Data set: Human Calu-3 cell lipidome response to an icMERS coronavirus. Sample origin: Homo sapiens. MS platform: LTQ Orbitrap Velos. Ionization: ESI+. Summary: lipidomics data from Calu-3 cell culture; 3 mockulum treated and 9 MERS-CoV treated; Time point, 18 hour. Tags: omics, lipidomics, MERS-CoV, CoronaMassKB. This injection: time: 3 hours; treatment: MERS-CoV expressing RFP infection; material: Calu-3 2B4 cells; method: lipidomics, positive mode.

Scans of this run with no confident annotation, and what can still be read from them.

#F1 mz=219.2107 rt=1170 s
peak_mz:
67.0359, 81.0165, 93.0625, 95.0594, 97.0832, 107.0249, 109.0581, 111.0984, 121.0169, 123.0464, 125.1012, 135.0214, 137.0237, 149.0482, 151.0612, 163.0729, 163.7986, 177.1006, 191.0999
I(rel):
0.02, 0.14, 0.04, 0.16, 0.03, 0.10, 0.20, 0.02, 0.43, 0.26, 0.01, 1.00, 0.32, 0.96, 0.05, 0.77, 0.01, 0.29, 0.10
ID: Ion formula C16H27+; adduct and structure open. This scan alone may not settle the call. Much of the strong signal is not assigned to this ion.

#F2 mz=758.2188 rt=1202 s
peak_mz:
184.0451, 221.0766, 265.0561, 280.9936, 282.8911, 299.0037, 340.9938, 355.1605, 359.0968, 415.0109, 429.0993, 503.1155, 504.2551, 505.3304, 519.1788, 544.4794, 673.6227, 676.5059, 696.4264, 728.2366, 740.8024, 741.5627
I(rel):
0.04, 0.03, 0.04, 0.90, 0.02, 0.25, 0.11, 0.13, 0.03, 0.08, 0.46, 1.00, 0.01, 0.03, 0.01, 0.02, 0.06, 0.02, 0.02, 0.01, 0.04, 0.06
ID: Reads as siloxane background ion. This scan alone may not settle the call. Confidence 0.93.

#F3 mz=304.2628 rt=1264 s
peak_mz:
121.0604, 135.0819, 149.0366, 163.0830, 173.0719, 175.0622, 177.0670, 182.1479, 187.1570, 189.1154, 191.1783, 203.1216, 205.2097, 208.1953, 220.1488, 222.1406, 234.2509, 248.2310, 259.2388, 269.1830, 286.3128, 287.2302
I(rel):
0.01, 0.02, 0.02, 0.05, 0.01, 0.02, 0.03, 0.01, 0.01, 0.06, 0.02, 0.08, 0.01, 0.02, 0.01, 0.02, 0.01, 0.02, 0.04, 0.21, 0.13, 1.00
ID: Ion formula C20H34NO+; adduct and structure open. This scan alone may not settle the call. Much of the strong signal is not assigned to this ion.

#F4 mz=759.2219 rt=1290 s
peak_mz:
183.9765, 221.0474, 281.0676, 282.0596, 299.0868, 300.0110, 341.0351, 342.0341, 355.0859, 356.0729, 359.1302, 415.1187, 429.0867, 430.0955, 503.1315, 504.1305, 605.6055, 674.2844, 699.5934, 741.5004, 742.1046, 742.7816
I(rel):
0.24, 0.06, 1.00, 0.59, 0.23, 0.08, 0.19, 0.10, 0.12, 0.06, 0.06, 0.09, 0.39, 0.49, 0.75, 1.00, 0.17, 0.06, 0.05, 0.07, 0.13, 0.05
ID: Unassigned.

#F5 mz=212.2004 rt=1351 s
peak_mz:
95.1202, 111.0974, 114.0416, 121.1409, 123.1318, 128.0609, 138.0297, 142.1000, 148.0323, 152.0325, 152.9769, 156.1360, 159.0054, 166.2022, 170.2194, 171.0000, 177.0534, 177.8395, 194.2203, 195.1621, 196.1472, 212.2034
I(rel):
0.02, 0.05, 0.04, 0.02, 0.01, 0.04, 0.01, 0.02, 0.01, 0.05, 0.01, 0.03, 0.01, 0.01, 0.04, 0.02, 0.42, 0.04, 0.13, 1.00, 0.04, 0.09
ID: Best ion formula, uncertain: C13H26NO+.

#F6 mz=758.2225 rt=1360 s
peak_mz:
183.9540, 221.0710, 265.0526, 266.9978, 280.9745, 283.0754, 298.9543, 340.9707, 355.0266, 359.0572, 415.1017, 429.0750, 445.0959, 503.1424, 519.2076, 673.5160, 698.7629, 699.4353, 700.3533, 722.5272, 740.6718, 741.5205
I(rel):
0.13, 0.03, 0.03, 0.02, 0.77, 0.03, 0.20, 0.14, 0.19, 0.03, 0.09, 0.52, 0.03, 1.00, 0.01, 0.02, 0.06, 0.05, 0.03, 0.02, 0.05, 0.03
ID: Reads as siloxane background ion. This scan alone may not settle the call. Confidence 0.93.

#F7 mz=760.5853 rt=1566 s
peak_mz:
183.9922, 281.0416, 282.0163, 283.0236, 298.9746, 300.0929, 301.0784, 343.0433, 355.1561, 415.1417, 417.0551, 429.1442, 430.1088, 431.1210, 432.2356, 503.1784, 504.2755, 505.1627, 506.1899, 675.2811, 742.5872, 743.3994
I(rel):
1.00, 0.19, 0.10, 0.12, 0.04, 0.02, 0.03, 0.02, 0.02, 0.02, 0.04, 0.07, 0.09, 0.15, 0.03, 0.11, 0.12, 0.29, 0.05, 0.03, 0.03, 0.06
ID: A weak lead: PC 34:1, C42H83NO8P, [M]+. Confidence 0.56.
Annotated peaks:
- 183.9922 C7H5O4P+•
- 281.0416 C9H14O8P+

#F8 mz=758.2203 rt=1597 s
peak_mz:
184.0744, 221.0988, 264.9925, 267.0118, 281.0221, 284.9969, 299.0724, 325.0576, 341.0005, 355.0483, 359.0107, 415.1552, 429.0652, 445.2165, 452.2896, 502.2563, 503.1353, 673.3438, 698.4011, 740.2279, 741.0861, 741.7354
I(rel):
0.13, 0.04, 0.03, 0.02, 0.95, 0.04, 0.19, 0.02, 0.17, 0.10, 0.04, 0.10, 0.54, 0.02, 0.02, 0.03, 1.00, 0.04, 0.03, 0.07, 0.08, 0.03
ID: Reads as siloxane background ion. This scan alone may not settle the call. Confidence 0.93.

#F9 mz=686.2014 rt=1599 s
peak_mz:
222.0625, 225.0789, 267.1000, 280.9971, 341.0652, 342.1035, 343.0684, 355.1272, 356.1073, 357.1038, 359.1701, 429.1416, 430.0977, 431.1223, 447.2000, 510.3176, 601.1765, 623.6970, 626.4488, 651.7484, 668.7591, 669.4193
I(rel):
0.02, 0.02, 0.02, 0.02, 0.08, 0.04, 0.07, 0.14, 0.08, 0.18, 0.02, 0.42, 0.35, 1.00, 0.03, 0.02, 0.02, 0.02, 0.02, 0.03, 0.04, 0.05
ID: Reads as siloxane background ion. This scan alone may not settle the call. Confidence 0.93.

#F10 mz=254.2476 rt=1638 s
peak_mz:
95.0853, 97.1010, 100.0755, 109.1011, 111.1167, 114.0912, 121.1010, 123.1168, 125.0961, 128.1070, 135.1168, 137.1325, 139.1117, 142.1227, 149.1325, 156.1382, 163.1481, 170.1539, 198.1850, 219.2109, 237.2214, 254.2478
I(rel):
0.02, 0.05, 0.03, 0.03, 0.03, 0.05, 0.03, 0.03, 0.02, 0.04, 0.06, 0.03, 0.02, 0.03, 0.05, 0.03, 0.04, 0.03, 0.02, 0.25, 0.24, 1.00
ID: A weak lead: FA 16:1 amide, C16H31NO, [M+H]+. Confidence 0.58.
Annotated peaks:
- 95.0853 C7H11+
- 97.1010 C7H13+
- 100.0755 C5H10NO+
- 109.1011 C8H13+
- 111.1167 C8H15+
- 114.0912 C6H12NO+
- 121.1010 C9H13+
- 123.1168 C9H15+
- 125.0961 C8H13O+
- 128.1070 C7H14NO+
- 135.1168 C10H15+
- 137.1325 C10H17+
- 139.1117 C9H15O+
- 142.1227 C8H16NO+
- 156.1382 C9H18NO+ (loss of C7H14)
- 170.1539 C10H20NO+ (loss of C6H12)
- 198.1850 C12H24NO+ (loss of C4H8)
- 219.2109 C16H27+ (loss of H2O + NH3)
- 237.2214 C16H29O+ (loss of NH3)
- 254.2478 C16H32NO+ precursor

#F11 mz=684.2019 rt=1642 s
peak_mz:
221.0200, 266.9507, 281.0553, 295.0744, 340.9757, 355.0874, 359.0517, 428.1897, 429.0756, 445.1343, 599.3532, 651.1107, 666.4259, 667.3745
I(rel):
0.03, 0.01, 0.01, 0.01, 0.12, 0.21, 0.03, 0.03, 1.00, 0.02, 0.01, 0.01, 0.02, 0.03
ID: Reads as siloxane background ion. This scan alone may not settle the call. Confidence 0.93.

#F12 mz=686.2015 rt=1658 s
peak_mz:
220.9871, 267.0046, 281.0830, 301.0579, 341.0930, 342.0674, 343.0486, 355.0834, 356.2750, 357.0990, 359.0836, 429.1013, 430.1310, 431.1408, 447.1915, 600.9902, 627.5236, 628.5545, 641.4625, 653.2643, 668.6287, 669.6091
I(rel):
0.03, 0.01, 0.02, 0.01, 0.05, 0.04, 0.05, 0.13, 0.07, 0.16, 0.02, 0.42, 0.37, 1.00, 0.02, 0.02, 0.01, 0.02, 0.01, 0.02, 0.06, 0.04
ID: Reads as siloxane background ion. This scan alone may not settle the call. Confidence 0.93.

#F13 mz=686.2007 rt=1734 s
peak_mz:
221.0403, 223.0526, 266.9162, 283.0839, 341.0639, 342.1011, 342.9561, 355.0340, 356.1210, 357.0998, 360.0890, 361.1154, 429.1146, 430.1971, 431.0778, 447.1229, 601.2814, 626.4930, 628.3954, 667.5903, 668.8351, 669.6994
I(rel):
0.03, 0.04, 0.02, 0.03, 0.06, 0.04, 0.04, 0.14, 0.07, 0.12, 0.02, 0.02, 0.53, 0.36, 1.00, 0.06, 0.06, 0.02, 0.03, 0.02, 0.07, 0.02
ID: Reads as siloxane background ion. This scan alone may not settle the call. Confidence 0.93.

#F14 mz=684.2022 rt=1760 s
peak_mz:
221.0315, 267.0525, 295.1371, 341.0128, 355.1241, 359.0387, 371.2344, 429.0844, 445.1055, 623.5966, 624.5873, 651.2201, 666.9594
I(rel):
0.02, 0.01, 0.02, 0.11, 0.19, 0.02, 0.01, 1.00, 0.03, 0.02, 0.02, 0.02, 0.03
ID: Reads as siloxane background ion. This scan alone may not settle the call. Confidence 0.93.

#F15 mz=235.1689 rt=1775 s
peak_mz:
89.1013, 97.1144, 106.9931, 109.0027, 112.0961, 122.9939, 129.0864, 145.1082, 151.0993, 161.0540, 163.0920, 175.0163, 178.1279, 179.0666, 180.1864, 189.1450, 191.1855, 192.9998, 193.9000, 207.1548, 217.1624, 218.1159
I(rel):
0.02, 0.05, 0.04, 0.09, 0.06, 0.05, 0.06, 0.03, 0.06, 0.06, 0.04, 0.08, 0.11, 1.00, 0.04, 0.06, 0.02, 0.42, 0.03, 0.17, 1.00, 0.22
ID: Best ion formula, uncertain: C15H23O2+. Much of the strong signal is not assigned to this ion.

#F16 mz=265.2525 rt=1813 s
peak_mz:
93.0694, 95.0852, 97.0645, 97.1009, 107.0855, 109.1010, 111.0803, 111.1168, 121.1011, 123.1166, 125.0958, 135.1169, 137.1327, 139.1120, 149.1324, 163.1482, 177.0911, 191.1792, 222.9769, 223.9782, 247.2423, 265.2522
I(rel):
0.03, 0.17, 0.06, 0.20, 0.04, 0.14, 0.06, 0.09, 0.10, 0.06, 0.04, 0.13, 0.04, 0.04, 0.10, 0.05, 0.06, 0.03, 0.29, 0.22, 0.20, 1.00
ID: Ion formula C18H33O+; adduct and structure open. Class: Fatty Acyls. Confidence 1.00.
Annotated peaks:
- 93.0694 C7H9+
- 95.0852 C7H11+
- 97.0645 C6H9O+
- 97.1009 C7H13+
- 107.0855 C8H11+
- 109.1010 C8H13+
- 111.0803 C7H11O+
- 111.1168 C8H15+
- 121.1011 C9H13+
- 123.1166 C9H15+
- 125.0958 C8H13O+
- 135.1169 C10H15+
- 137.1327 C10H17+
- 139.1120 C9H15O+
- 149.1324 C11H17+
- 163.1482 C12H19+
- 191.1792 C14H23+ (loss of C4H10O)
- 247.2423 C18H31+ (loss of H2O)
- 265.2522 C18H33O+ precursor

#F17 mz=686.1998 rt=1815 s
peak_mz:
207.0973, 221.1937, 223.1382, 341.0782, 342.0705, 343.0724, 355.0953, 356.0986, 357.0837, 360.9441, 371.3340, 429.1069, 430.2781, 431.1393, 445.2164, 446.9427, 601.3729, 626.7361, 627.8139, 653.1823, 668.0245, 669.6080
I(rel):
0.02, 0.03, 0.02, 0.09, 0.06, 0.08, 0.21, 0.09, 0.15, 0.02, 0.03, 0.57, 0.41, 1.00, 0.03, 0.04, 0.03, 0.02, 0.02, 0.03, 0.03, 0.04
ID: Reads as siloxane background ion. This scan alone may not settle the call. Confidence 0.93.

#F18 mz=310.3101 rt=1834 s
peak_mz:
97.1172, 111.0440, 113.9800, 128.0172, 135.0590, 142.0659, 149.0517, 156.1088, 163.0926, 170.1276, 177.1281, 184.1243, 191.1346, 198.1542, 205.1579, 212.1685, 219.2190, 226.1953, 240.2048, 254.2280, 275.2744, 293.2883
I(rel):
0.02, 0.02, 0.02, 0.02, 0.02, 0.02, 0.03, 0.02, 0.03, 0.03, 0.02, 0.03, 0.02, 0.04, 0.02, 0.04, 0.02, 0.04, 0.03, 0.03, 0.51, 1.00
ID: Ion formula C20H40NO+; adduct and structure open. Much of the strong signal is not assigned to this ion.

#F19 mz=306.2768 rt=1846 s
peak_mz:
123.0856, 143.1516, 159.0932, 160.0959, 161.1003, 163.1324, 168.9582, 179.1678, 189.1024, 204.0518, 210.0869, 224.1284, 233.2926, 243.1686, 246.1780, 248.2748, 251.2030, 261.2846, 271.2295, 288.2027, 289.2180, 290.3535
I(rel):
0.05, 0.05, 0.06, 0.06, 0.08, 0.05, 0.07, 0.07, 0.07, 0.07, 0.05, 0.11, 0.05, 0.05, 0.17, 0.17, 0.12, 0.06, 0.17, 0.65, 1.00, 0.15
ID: Best ion formula, uncertain: C18H37NNaO+. Another ion of the same compound would help confirm this.

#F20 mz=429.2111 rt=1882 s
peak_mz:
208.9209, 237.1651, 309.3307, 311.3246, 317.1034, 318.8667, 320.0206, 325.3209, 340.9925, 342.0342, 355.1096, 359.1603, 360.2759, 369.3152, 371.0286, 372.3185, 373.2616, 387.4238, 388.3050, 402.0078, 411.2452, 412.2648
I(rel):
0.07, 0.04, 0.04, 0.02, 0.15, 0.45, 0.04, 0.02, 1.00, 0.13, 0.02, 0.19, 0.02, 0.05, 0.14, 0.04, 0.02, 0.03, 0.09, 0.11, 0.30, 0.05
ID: Best ion formula, uncertain: C20H38NaO4S2+. Another ion of the same compound would help confirm this. Much of the strong signal is not assigned to this ion.

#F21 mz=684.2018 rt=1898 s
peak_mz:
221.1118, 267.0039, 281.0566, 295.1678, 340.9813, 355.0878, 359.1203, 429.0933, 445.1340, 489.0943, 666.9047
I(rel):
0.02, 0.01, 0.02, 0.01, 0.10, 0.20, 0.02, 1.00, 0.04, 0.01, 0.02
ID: Reads as siloxane background ion. This scan alone may not settle the call. Confidence 0.93.

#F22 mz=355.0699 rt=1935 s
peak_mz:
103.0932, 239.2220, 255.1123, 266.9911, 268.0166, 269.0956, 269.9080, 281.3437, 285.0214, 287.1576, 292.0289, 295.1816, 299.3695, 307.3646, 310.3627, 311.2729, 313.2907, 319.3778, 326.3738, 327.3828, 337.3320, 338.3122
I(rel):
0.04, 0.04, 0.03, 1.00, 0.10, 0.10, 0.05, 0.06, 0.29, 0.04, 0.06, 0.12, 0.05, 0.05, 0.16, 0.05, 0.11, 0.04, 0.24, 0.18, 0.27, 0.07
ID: Reads as siloxane background ion. This scan alone may not settle the call. Confidence 0.93.
